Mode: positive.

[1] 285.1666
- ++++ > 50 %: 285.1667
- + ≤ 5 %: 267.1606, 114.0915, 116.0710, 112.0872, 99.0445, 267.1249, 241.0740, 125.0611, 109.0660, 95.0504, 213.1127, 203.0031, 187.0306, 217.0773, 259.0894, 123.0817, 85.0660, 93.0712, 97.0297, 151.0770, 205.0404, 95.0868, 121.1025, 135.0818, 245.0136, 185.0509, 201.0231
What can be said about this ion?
Small ions: 112.0872 C5H10N3+. It comes off at 1.1 min.

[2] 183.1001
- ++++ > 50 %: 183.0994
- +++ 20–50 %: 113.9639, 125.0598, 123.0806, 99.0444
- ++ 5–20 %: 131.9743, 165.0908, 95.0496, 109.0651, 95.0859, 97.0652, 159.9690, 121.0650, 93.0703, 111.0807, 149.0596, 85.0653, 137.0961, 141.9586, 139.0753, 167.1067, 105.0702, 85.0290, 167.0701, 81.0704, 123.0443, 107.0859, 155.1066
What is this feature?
Small ions: 155.1066 C9H15O2+, 137.0961 C9H13O+, 125.0598 C7H9O2+, 123.0443 C7H7O2+, 121.0650 C8H9O+, 111.0807 C7H11O+, 109.0651 C7H9O+, 107.0859 C8H11+, 105.0702 C8H9+, 99.0444 C5H7O2+, 97.0652 C6H9O+, 95.0859 C7H11+, 95.0496 C6H7O+, 93.0703 C7H9+, 85.0653 C5H9O+. It comes off at 1.1 min.

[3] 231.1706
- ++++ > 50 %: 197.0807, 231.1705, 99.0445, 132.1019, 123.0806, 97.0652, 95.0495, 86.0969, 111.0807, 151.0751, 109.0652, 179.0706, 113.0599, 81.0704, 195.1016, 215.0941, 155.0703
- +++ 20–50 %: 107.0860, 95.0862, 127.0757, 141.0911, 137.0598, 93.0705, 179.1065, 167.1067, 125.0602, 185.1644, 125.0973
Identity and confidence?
C11H23N2O3+; most likely C11H22N2O3 as [M+H]+. No structure assigned. Class: Carboxylic acids and derivatives. It comes off at 1.2 min.
Fragment ions: m/z 81.0704 C6H9+; m/z 86.0969 C5H12N+; m/z 93.0705 C7H9+; m/z 95.0495 C6H7O+; m/z 95.0862 C7H11+; m/z 97.0652 C6H9O+; m/z 99.0445 C5H7O2+; m/z 107.0860 C8H11+; m/z 109.0652 C7H9O+; m/z 111.0807 C7H11O+; m/z 113.0599 C6H9O2+; m/z 125.0602 C7H9O2+; m/z 127.0757 C7H11O2+; m/z 132.1019 C6H14NO2+ (C5H9NO lost); m/z 141.0911 C8H13O2+ (C3H10N2O lost); m/z 167.1067 C10H15O2+ (CH8N2O lost); m/z 185.1644 C10H21N2O+ (CH2O2 lost); m/z 231.1705 precursor

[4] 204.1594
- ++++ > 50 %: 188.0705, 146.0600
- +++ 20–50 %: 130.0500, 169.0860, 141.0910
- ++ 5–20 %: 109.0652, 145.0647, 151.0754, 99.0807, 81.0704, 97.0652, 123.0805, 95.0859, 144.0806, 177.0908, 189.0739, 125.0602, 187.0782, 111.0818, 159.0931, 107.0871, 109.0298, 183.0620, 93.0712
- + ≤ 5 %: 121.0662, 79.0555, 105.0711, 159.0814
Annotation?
Ion formula probably C10H22NO3+. Some main peaks are unassigned, so the spectrum may be mixed. It comes off at 1.2 min.

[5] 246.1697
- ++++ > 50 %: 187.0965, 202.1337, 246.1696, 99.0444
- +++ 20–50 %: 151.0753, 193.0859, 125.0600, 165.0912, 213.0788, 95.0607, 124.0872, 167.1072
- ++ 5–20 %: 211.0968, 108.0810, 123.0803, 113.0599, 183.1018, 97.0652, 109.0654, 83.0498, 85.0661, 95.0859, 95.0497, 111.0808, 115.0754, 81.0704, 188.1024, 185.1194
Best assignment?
Ion formula probably C12H24NO4+. It comes off at 1.2 min.
Fragment ions: m/z 81.0704 C6H9+; m/z 83.0498 C5H7O+; m/z 95.0497 C6H7O+; m/z 95.0859 C7H11+; m/z 97.0652 C6H9O+; m/z 99.0444 C5H7O2+; m/z 108.0810 C7H10N+; m/z 109.0654 C7H9O+; m/z 111.0808 C7H11O+; m/z 113.0599 C6H9O2+; m/z 115.0754 C6H11O2+; m/z 125.0600 C7H9O2+; m/z 151.0753 C9H11O2+ (C3H13NO2 lost); m/z 165.0912 C10H13O2+ (C2H11NO2 lost); m/z 167.1072 C10H15O2+ (C2H9NO2 lost); m/z 183.1018 C10H15O3+ (C2H9NO lost); m/z 187.0965 C9H15O4+ (C3H9N lost); m/z 246.1696 precursor

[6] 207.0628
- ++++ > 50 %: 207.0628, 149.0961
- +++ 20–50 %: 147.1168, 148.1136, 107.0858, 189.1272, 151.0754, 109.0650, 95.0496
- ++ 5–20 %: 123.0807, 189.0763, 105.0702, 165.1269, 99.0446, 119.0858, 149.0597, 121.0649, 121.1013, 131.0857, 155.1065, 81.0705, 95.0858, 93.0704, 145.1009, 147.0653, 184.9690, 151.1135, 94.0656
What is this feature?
Composition C9H12NaO4+; not identified further. This ion alone may not settle the call. It comes off at 1.2 min.

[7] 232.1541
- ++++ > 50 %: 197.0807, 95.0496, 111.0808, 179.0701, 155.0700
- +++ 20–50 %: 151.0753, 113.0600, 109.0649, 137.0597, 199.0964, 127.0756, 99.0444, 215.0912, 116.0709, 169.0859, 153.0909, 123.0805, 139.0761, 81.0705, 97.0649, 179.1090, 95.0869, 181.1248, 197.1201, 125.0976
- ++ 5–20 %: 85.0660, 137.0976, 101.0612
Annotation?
Composition C11H22NO4+; not identified further. It comes off at 1.3 min.
Fragment ions: m/z 81.0705 C6H9+; m/z 95.0496 C6H7O+; m/z 97.0649 C6H9O+; m/z 99.0444 C5H7O2+; m/z 109.0649 C7H9O+; m/z 111.0808 C7H11O+; m/z 113.0600 C6H9O2+; m/z 127.0756 C7H11O2+; m/z 137.0597 C8H9O2+ (C3H13NO2 lost); m/z 139.0761 C8H11O2+ (C3H11NO2 lost); m/z 151.0753 C9H11O2+ (C2H11NO2 lost); m/z 155.0700 C8H11O3+ (C3H11NO lost); m/z 169.0859 C9H13O3+ (C2H9NO lost)

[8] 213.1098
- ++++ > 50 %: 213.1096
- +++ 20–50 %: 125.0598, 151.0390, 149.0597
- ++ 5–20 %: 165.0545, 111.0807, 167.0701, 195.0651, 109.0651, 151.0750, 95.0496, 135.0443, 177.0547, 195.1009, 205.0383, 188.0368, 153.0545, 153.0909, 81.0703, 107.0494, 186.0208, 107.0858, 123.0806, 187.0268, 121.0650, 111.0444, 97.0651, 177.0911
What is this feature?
Ion formula probably C9H18NaO4+. This spectrum alone may not be enough to confirm it. It comes off at 1.1 min.

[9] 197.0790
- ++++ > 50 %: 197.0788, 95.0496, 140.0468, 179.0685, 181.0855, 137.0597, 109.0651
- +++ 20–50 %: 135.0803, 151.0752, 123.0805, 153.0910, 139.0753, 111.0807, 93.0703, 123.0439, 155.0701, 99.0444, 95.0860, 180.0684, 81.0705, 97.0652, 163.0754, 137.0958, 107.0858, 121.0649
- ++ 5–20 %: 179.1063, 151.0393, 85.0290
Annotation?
Ion formula probably C8H14NaO4+. A better scan would help confirm this. It comes off at 1.3 min.
Fragment ions: m/z 81.0705 C6H9+; m/z 85.0290 C4H5O2+; m/z 93.0703 C7H9+; m/z 95.0496 C6H7O+; m/z 95.0860 C7H11+; m/z 97.0652 C6H9O+; m/z 99.0444 C5H7O2+ (C3H7NaO2 lost); m/z 109.0651 C7H9O+ (CH5NaO3 lost); m/z 111.0807 C7H11O+ (CH3NaO3 lost); m/z 121.0649 C8H9O+ (H5NaO3 lost); m/z 123.0439 C7H7O2+ (CH7NaO2 lost); m/z 137.0597 C8H9O2+ (H5NaO2 lost); m/z 139.0753 C8H11O2+ (H3NaO2 lost); m/z 155.0701 C8H11O3+ (H3NaO lost); m/z 179.0685 C8H12NaO3+ (H2O lost); m/z 197.0788 precursor

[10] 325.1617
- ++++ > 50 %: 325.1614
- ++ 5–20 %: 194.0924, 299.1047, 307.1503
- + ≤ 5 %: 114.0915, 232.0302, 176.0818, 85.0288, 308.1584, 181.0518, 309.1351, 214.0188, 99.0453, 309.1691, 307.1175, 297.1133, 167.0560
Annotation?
Precursor loses H2O to 307.1503. Small ions: 114.0915 C6H12NO+, 85.0288 C4H5O2+. It comes off at 1.1 min.

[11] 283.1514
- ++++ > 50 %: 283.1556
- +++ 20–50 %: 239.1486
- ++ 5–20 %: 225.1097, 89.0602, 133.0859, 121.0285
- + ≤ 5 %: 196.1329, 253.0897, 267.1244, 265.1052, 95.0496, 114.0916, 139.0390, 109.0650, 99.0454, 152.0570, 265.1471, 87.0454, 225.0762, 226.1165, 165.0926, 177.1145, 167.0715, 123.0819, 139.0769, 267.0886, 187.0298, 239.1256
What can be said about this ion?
Small ions: 114.0916 C6H12NO+, 89.0602 C4H9O2+. It comes off at 1.1 min.

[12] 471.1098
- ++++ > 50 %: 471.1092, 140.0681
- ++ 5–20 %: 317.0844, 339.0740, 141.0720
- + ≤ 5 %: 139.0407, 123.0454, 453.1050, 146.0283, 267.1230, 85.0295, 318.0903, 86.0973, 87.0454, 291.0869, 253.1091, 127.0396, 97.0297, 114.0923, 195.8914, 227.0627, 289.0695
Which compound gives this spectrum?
Composition C18H24NaO13+; not identified further. This ion alone may not settle the call. It comes off at 1.1 min.

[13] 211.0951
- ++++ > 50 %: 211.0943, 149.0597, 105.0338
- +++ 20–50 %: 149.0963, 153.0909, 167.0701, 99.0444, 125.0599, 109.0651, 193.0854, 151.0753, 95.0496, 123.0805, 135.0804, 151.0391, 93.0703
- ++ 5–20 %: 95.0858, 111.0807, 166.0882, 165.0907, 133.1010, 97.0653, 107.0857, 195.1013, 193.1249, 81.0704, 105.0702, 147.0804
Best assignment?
Precursor loses H2O to 193.0854, CH2O2 to 165.0907, C2H4O2 to 151.0753. Small ions: 125.0599 C7H9O2+, 111.0807 C7H11O+, 109.0651 C7H9O+, 107.0857 C8H11+, 105.0702 C8H9+, 99.0444 C5H7O2+, 97.0653 C6H9O+, 95.0858 C7H11+, 95.0496 C6H7O+, 93.0703 C7H9+, 81.0704 C6H9+. It comes off at 1.2 min.

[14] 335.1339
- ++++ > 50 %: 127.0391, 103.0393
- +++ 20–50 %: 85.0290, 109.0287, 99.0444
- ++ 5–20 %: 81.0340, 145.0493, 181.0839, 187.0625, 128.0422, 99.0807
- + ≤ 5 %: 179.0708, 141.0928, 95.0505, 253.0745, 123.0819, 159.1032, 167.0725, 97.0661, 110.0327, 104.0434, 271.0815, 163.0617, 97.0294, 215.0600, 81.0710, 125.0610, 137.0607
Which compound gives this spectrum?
C14H23O9+; most likely C14H22O9 as [M+H]+. No structure assigned. It comes off at 1.2 min.
Fragment ions: m/z 81.0340 C5H5O+; m/z 85.0290 C4H5O2+; m/z 99.0444 C5H7O2+; m/z 99.0807 C6H11O+; m/z 103.0393 C4H7O3+; m/z 109.0287 C6H5O2+; m/z 127.0391 C6H7O3+; m/z 145.0493 C6H9O4+; m/z 179.0708 C10H11O3+

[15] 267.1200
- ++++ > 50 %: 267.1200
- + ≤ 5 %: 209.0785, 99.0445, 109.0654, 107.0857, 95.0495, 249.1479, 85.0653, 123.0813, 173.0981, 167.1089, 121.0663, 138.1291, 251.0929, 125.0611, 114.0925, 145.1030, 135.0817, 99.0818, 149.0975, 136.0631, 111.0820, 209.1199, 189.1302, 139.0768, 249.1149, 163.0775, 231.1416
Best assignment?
Ion formula probably C12H20NaO5+. A better scan would help confirm this. It comes off at 1.1 min.

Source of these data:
Source given for the study: drinking fountain
Acquired on: Q Exactive
Preparation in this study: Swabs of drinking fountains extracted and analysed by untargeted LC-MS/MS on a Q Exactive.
Setting: public drinking fountain
Material: drinking fountain swab
Dataset: Wide MS Course Human Habitat Group 5
Accession: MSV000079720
